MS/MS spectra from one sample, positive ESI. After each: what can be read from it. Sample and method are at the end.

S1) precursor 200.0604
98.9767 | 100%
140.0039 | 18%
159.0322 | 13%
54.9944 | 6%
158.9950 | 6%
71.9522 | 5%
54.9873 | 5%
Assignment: Probably not a sample metabolite as such: calcium adduct ion, CaC7H14NO3+. Retention 69 s.

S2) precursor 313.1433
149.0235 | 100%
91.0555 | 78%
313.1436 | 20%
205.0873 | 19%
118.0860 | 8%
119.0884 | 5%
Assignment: Likely Benzyl butyl phthalate, CCCCOC(=O)c1ccccc1C(=O)OCc1ccccc1 or a close isomer (C19H20O4, [M+H]+). A better scan would help confirm this. Retention 64 s.
Ranked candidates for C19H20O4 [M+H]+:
- Benzyl butyl phthalate, CCCCOC(=O)c1ccccc1C(=O)OCc1ccccc1 0.80
- something else 0.20
Peaks:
- 149.0235 C8H5O3+
- 205.0873 C12H13O3+
- 313.1436 precursor

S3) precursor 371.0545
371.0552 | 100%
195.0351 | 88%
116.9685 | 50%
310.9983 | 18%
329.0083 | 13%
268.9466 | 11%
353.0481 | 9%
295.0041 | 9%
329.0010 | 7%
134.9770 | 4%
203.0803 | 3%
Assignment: Likely metal adduct ion. Retention 109 s.

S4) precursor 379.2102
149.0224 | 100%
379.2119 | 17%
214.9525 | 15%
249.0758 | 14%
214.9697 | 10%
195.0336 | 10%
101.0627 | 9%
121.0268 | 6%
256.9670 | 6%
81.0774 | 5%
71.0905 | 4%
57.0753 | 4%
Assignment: Tentative composition C21H31O6+. A better scan would help confirm this. Retention 67 s.

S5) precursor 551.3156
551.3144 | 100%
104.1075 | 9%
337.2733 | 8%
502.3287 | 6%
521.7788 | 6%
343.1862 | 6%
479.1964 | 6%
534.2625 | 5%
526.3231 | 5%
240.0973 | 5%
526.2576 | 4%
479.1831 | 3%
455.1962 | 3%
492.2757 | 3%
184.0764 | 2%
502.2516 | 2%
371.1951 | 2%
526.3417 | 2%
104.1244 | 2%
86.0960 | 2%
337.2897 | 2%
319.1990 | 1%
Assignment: By mass alone: 104.1075 C5H14NO+, 86.0960 C5H12N+. Commonly read as 104.1075 (choline), 86.0960 (leucine or isoleucine immonium), though other structures fit. Retention 75 s.

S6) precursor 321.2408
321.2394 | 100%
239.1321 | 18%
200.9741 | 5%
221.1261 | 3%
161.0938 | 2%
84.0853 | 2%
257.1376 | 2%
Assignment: Tentative composition C18H34NaO3+. This ion alone may not settle the call. Retention 59 s.

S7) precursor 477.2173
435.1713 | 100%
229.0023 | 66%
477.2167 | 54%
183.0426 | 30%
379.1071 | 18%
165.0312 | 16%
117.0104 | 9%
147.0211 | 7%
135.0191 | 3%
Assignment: Tentative composition C22H39O7P2+. Retention 110 s.
Peaks:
- 147.0211 C5H8O3P+
- 165.0312 C5H10O4P+
- 229.0023 C5H11O6P2+
- 379.1071 C15H25O7P2+
- 435.1713 C19H33O7P2+
- 477.2167 precursor

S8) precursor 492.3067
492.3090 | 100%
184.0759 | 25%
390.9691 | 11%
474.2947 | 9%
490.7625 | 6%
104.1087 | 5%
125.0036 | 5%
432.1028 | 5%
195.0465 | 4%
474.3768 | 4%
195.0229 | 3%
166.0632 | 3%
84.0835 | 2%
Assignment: Tentatively the lipid LPC 16:2 (C24H46NO7P, [M+H]+). Retention 58 s.

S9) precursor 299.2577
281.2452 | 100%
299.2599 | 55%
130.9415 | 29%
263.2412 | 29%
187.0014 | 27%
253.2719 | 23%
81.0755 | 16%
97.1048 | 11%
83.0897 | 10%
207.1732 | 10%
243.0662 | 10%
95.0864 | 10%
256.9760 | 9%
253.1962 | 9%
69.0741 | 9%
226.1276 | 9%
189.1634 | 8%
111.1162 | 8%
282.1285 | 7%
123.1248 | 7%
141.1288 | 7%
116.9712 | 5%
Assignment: Composition C18H35O3+; not identified further. A better scan would help confirm this. Much of the strong signal is not assigned to this ion. Retention 62 s.

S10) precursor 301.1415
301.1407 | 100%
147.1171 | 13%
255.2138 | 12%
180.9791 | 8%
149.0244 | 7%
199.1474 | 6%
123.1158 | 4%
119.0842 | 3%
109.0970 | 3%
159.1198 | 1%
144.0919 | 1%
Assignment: Tentatively Dibutyl phthalate, CCCCOC(=O)c1ccccc1C(=O)OCCCC or a related isomer (C16H22O4, [M+Na]+). Retention 70 s.
Ranked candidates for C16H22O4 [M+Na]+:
- Dibutyl phthalate, CCCCOC(=O)c1ccccc1C(=O)OCCCC 0.23
- Diisobutyl phthalate, CC(C)COC(=O)c1ccccc1C(=O)OCC(C)C 0.06
- Dibutyl terephthalate, CCCCOC(=O)c1ccc(C(=O)OCCCC)cc1 0.04
- something else 0.67
Peaks:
- 147.1171 C11H15+
- 149.0244 C8H5O3+
- 199.1474 C15H19+
- 301.1407 precursor

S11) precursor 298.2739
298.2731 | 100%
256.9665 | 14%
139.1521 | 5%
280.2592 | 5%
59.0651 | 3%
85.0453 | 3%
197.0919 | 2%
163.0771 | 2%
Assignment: Tentative composition C18H36NO2+. Retention 114 s.

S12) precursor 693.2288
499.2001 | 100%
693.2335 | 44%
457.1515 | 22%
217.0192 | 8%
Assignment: Ranked ion formulas (unconfirmed): C35H37N2O13+, score 0.10. Retention 108 s.

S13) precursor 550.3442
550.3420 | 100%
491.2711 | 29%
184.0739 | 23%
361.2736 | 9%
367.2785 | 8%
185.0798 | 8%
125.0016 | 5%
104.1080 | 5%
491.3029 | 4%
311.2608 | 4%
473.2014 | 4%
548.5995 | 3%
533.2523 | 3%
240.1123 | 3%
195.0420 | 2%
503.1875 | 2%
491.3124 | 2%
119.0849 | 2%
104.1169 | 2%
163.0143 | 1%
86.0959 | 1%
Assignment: Precursor loses C3H9N to 491.2711. By mass alone: 119.0849 C9H11+, 104.1080 C5H14NO+. Commonly read as 104.1080 (choline), though other structures fit. Retention 73 s.

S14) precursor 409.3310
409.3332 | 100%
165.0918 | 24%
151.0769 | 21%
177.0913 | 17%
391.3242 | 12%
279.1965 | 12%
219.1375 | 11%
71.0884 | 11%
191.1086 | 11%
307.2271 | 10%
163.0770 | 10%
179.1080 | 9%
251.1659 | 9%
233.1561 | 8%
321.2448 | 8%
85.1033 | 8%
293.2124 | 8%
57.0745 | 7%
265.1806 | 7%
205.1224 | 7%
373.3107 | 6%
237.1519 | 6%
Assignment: Tentative composition C25H45O4+. A better scan would help confirm this. Retention 122 s.

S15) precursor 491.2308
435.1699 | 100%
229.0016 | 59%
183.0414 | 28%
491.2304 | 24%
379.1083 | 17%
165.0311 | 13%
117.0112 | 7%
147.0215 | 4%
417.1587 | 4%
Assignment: Tentative composition C23H41O7P2+. Retention 110 s.
Peaks:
- 147.0215 C5H8O3P+
- 165.0311 C5H10O4P+
- 379.1083 C15H25O7P2+
- 417.1587 C19H31O6P2+
- 435.1699 C19H33O7P2+
- 491.2304 precursor

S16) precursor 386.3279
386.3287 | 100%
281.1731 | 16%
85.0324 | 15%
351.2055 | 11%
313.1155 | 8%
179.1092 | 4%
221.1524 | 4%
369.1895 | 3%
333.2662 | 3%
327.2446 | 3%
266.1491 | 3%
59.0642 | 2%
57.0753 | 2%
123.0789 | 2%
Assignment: Tentative composition C22H44NO4+. A better scan would help confirm this. Retention 67 s.

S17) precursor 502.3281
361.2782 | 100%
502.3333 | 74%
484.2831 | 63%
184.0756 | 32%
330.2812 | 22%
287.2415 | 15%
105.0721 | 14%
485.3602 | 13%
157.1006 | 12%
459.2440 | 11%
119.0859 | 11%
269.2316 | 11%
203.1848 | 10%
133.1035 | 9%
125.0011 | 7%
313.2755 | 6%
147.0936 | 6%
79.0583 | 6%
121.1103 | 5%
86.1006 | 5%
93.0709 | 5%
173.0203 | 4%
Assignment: By mass alone: 157.1006 C12H13+, 119.0859 C9H11+. Retention 84 s.

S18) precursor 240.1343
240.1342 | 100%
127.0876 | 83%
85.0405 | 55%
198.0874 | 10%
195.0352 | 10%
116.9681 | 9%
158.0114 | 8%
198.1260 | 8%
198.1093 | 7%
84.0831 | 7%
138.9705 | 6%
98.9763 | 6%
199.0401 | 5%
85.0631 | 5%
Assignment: Precursor loses C3H6 to 198.0874. By mass alone: 127.0876 C6H11N2O+, 85.0405 C3H5N2O+. Ranked ion formulas (unconfirmed): C11H18N3O3+, score 0.42. Retention 67 s.

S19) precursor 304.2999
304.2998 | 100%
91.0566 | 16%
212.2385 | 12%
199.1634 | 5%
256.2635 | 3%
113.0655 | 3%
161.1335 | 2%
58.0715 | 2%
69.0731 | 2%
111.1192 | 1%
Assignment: Composition C21H38N+; not identified further. Retention 62 s.

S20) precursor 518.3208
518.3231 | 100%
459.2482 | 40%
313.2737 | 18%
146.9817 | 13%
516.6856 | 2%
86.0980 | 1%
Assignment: Tentatively the lipid LPC 16:0 (C24H50NO7P, [M+Na]+). Retention 90 s.
Peaks:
- 146.9817 C2H5NaO4P+
- 313.2737 C19H37O3+
- 459.2482 C21H41NaO7P+
- 518.3231 precursor

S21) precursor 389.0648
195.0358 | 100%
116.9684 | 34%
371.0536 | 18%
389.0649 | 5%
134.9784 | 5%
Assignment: The ion at 195.0358 would be the monomer if this is a proton-bound dimer. Precursor loses H2O to 371.0536. Retention 65 s.

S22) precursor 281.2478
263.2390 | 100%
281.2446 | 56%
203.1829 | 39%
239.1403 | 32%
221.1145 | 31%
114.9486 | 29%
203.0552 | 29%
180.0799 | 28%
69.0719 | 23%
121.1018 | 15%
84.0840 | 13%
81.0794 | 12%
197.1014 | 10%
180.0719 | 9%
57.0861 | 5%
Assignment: Tentative composition C18H33O2+. A better scan would help confirm this. Retention 59 s.

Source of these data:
Source: Rattus norvegicus
Method: QTOF positive mode
Material: plasma
Study: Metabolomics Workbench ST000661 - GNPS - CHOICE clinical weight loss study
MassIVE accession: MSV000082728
